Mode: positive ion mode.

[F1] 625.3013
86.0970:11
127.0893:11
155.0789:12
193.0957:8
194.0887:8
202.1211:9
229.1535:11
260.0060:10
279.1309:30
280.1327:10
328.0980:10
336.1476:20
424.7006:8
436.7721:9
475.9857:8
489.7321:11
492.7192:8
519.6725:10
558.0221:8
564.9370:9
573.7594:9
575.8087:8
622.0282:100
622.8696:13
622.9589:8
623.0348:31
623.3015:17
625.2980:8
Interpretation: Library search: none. Formula: undetermined. Fragments with one fitting formula: 86.0970 C5H12N+. RT 3.8 min.

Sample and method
Sample origin: Homo sapiens
Instrument: maXis
Material: mouth rinse
Method: C18 reversed-phase, positive ESI, maXis qTOF
Study: Cross Sectional CF Sputum Samples
Tags: cystic fibrosis, sputum
